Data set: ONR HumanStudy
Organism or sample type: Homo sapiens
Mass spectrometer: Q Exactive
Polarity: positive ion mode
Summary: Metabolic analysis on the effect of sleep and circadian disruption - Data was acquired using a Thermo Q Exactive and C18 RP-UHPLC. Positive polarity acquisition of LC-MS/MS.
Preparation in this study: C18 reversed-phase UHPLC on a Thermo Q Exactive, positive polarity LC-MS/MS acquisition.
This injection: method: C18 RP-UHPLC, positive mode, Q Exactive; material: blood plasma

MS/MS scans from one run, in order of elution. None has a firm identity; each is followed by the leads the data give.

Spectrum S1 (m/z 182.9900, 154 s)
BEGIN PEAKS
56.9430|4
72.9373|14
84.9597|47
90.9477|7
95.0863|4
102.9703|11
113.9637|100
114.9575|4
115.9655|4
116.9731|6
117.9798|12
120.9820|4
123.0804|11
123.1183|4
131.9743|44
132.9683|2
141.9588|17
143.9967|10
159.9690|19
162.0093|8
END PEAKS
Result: Likely inorganic or metal-containing ion. (p = 0.80)

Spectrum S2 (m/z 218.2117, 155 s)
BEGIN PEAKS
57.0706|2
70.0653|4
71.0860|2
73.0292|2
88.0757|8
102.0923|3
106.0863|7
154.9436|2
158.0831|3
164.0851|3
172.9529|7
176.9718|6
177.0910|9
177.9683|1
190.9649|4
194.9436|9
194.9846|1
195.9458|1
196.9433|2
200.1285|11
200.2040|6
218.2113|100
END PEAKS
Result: Best ion formula, uncertain: C12H28NO2+. This scan alone may not settle the call.

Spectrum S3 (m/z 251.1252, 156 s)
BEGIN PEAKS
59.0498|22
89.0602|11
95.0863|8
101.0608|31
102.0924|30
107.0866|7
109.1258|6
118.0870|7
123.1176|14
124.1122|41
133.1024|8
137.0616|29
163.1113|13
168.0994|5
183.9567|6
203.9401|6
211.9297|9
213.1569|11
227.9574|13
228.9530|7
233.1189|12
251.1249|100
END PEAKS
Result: Small ions: 123.1176 C9H15+, 118.0870 C5H12NO2+, 95.0863 C7H11+, 89.0602 C4H9O2+, 59.0498 C3H7O+. No formula scored well. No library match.

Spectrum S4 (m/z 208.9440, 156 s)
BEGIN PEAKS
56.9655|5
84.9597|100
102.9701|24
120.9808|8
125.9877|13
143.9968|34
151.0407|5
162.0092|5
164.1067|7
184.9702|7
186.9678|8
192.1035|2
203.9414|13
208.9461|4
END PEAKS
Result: Likely inorganic or metal-containing ion. (p = 0.80)

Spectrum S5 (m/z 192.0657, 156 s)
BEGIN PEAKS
58.0655|8
94.0650|32 <C6H8N+ (C4H2O3 lost)>
98.0974|6
99.0076|16 <C4H3O3+ (C6H7N lost)>
104.0494|12 <C7H6N+ (C3H4O3 lost)>
105.9642|6
107.9598|25
128.0191|11
132.0444|12 <C8H6NO+ (C2H4O2 lost)>
133.0665|8
135.0443|12 <C8H7O2+ (C2H3NO lost)>
139.9838|6
146.0600|100 <C9H8NO+ (CH2O2 lost)>
147.0638|12
150.0569|30
151.9518|6
167.9786|4
169.9623|5
174.0548|40 <C10H8NO2+ (H2O lost)>
174.1513|11
175.0610|6
192.0682|11
END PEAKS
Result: C10H10NO3+; most likely C10H9NO3 as [M+H]+. No structure assigned. (p = 0.83)

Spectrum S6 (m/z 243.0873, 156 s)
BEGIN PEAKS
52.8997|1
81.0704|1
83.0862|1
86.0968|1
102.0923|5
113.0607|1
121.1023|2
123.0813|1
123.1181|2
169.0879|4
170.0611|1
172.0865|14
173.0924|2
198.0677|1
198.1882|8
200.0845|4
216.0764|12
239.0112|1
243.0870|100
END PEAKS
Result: lumichrome, Cc1cc2nc3[nH]c(=O)[nH]c(=O)c3nc2cc1C; C12H10N4O2, [M+H]+. No standard was run.

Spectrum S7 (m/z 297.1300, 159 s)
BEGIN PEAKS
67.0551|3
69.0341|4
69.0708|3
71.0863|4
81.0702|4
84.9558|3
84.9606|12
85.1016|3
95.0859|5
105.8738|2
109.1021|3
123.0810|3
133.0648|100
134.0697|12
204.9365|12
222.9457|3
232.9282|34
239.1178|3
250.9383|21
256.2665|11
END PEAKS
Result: Best ion formula, uncertain: C13H22NaO6+. This ion alone may not settle the call.

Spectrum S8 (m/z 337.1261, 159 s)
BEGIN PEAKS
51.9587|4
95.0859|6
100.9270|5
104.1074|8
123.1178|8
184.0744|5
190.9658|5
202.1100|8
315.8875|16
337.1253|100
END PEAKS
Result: Small ions: 123.1178 C9H15+, 104.1074 C5H14NO+, 95.0859 C7H11+. No formula scored well. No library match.

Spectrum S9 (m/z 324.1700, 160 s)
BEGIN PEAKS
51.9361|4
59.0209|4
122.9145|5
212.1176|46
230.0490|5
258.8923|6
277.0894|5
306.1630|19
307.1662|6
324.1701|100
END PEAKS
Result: Best ion formula, uncertain: C19H22N3O2+. This scan alone may not settle the call.

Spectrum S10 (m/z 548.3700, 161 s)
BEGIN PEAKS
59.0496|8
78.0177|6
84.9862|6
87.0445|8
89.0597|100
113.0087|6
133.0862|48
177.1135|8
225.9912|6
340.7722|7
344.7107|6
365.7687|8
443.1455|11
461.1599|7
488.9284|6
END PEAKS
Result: Formula candidates: C28H55NO7P+ (58% of fragment height). If right, neutral C28H54NO7P, [M+H]+. Under C28H55NO7P+: fragment formulas: 87.0445 C4H7O2+, 78.0177 CH4NO3+, 59.0496 C3H7O+. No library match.

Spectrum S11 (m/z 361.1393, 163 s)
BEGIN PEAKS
81.0706|2
102.0917|2
123.1175|3
242.1064|2
243.1118|2
255.1162|7
271.1483|6
273.1228|12 <C15H17N2O3+ (C3H4O3 lost)>
283.1122|6
284.1183|5
299.1055|5
299.1379|100 <C17H19N2O3+ (CH2O3 lost)>
300.1410|21
301.1216|6
315.1380|2
325.1221|4
343.1285|12 <C18H19N2O5+ (H2O lost)>
344.1366|2
361.1378|9 <C18H21N2O6+ precursor>
END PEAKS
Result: C18H21N2O6+; most likely C18H20N2O6 as [M+H]+. No structure assigned. This scan alone may not settle the call. (p = 0.71)

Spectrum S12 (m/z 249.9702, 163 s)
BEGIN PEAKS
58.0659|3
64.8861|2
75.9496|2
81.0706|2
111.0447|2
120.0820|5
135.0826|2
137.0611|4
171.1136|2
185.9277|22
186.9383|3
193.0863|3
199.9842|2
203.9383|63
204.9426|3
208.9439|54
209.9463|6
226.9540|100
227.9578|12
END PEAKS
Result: Likely inorganic or metal-containing ion. (p = 0.80)

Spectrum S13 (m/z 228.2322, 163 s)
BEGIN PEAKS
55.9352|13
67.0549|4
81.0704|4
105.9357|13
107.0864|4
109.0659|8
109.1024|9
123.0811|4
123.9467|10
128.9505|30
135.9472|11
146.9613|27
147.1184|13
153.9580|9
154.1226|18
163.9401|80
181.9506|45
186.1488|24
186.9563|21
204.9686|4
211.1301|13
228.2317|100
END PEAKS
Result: Likely inorganic or metal-containing ion. (p = 0.80)

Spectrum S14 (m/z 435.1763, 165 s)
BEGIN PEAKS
50.9756|4
57.0339|51 <C3H5O+>
61.9819|4
75.0442|49 <C3H7O2+>
77.9491|4
89.0601|6 <C4H9O2+>
93.0545|100 <C3H9O3+>
106.0659|9 <C7H8N+>
117.0362|5
132.0444|45 <C8H6NO+>
149.0238|7 <C8H5O3+>
150.0556|8 <C8H8NO2+>
343.1341|10
417.1721|7
END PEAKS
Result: Best ion formula, uncertain: C21H27N2O8+. (p = 0.63).
Ranked candidates for C21H26N2O8 [M+H]+: O=C(Nc1ccc(Cc2ccc(NC(=O)OCC(O)CO)cc2)cc1)OCC(O)CO (in silico) (0.18) | something else (0.82)

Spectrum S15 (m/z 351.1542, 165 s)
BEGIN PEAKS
99.0449|7 <C5H7O2+>
102.0920|8 <C5H12NO+>
120.0818|6
123.1176|6 <C9H15+>
136.0764|5 <C8H10NO+>
148.0767|6
162.0807|6
162.0922|13 <C10H12NO+ (C7H11NO5 lost)>
163.0866|33 <C9H11N2O+ (C8H12O5 lost)>
164.0958|17
187.0890|26
188.0727|8
190.0861|38 <C11H12NO2+ (C6H11NO4 lost)>
191.0833|10
202.1102|7
205.0974|97 <C11H13N2O2+ (C6H10O4 lost)>
206.1037|42 <C11H14N2O2+•>
207.1133|49 <C11H15N2O2+ (C6H8O4 lost)>
208.1181|6
315.1366|6
333.1472|8
351.1533|100 <C17H23N2O6+ precursor>
END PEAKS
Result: Best ion formula, uncertain: C17H23N2O6+. The call may need more than this one scan. (p = 0.59)

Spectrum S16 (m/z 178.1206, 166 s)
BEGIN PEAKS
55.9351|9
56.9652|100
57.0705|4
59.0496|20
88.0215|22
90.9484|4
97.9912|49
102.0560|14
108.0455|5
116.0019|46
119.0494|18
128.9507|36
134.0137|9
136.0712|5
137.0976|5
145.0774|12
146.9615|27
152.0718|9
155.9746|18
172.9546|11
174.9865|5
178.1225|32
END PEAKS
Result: Best ion formula, uncertain: C9H17NNaO+. This ion alone may not settle the call. Much of the strong signal is not assigned to this ion.

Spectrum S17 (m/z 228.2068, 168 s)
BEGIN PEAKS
55.9352|5
57.0707|4
72.0810|100 <C4H10N+ (C8H16N2O lost)>
73.0848|5
90.9484|4
105.9358|5
123.9466|4
128.9523|10
135.9466|2
146.9613|11
153.9574|2
156.1382|57 <C9H18NO+ (C3H8N2 lost)>
157.1435|5
163.9402|31
181.9509|19
183.1492|55 <C10H19N2O+ (C2H7N lost)>
184.1533|7
186.9588|10
211.1295|6
212.1310|4
END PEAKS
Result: Best ion formula, uncertain: C12H26N3O+. This scan alone may not settle the call. (p = 0.90)

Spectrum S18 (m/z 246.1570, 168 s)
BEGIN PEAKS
124.0869|7 <C6H10N3+ (C6H11NaO lost)>
178.1201|21 <C9H17NNaO+ (C3H4N2 lost)>
179.1240|3
205.1310|100 <C10H18N2NaO+ (C2H3N lost)>
206.1345|15
END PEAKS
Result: Best ion formula, uncertain: C12H21N3NaO+. This ion alone may not settle the call. (p = 0.85)

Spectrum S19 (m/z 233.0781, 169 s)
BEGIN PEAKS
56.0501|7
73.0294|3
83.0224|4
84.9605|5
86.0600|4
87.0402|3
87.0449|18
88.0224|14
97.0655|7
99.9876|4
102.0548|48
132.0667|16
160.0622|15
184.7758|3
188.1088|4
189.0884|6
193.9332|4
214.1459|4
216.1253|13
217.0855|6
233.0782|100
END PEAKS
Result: The ion is C11H14NaO4+. This ion alone may not settle the call.

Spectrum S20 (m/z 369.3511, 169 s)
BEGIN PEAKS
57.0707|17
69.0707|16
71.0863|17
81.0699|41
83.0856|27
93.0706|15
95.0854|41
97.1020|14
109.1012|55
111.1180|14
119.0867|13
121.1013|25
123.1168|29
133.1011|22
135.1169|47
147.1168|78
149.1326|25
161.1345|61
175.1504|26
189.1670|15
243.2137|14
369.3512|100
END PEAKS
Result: Small ions: 149.1326 C11H17+, 147.1168 C11H15+, 135.1169 C10H15+, 133.1011 C10H13+, 123.1168 C9H15+, 121.1013 C9H13+, 109.1012 C8H13+, 97.1020 C7H13+, 95.0854 C7H11+, 93.0706 C7H9+, 83.0856 C6H11+, 81.0699 C6H9+, 71.0863 C5H11+, 69.0707 C5H9+, 57.0707 C4H9+. No formula scored well. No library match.

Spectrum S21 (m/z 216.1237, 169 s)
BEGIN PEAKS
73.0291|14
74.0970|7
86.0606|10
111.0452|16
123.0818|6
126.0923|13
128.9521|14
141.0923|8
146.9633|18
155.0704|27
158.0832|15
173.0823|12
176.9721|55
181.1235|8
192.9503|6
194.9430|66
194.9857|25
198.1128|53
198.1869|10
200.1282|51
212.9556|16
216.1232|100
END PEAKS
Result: Best ion formula, uncertain: C10H18NO4+. This scan alone may not settle the call.

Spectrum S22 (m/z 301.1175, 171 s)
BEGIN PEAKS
194.9436|3
210.0915|5 <C14H12NO+ (C2H5NO3 lost)>
212.1105|2
227.0817|9 <C13H11N2O2+ (C3H6O2 lost)>
227.1213|15
228.1206|3
238.0896|2
240.0927|7
241.0961|6 <C14H13N2O2+ (C2H4O2 lost)>
242.1081|3
255.1122|100 <C15H15N2O2+ (CH2O2 lost)>
256.1170|21
257.1257|3
268.0877|2
283.1070|9 <C16H15N2O3+ (H2O lost)>
284.1142|2
301.1173|11 <C16H17N2O4+ precursor>
END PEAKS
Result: C16H17N2O4+; most likely C16H16N2O4 as [M+H]+. No structure assigned. This scan alone may not settle the call. (p = 0.83)
